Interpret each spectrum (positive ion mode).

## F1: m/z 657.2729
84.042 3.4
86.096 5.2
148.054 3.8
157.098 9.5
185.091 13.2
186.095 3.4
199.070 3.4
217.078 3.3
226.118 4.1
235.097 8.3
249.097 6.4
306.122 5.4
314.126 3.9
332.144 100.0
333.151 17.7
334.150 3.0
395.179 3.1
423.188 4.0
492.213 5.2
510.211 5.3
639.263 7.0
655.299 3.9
C27H41N6O13+; most likely C27H40N6O13 as [M+H]+. No structure assigned. Estimated probability 0.88. Retention 134 s.
Assigned peaks: m/z 639.263 C27H39N6O12+ (loss of H2O) | m/z 492.213 C15H34N5O13+ | m/z 306.122 C18H16N3O2+ | m/z 226.118 C10H16N3O3+ | m/z 185.091 C8H13N2O3+ | m/z 86.096 C5H12N+
Chance of each structure for C27H40N6O13 [M+H]+: CC(C)C(NC(=O)C(CC(=O)O)NC(=O)C1CCC(=O)N1)C(=O)N1CCCC1C(=O)NC(CO)C(=O)NC(CCC(=O)O)C(=O)O (in silico) 22% | none of these 78%

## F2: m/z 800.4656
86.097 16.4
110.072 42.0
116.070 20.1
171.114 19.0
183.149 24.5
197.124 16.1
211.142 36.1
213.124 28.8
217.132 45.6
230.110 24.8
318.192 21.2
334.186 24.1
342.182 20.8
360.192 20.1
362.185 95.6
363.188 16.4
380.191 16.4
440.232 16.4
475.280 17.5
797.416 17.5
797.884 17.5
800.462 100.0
C39H62N9O9+; most likely C39H61N9O9 as [M+H]+. No structure assigned. A better scan would help confirm this. Estimated probability 0.83. Retention 171 s.
Assigned peaks: m/z 800.462 C39H62N9O9+ (precursor) | m/z 217.132 C13H17N2O+ | m/z 213.124 C13H15N3+• | m/z 183.149 C10H19N2O+ | m/z 171.114 C8H15N2O2+ | m/z 116.070 C5H10NO2+ | m/z 86.097 C5H12N+

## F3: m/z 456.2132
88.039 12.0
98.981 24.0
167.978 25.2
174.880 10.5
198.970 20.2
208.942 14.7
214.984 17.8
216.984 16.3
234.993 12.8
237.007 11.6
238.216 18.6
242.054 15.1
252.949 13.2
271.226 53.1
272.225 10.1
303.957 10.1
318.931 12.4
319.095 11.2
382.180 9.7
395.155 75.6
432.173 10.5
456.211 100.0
By mass alone: 88.039 C3H6NO2+. Retention 224 s.

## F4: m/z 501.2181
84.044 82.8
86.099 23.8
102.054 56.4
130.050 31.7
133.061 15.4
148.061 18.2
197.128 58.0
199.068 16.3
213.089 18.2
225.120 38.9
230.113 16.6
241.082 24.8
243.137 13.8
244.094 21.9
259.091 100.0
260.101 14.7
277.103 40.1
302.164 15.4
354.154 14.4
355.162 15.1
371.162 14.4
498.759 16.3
Mass differences fit C6H10O4 to 355.162. By mass alone: 130.050 C5H8NO3+, 102.054 C4H8NO2+, 84.044 C4H6NO+. Retention 138 s.

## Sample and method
Study organism: Homo sapiens
MS platform: maXis
Material: culture supernatant
Setting: anaerobic
Medium: tryptic soy broth
Extract: SPE, 100% methanol elution
Method: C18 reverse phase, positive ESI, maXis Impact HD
Strain: Prevotella denticola F0289, Oral Taxon 291
Dataset: HMP cultures full set
Keywords: bacteria, cultures, gut
MassIVE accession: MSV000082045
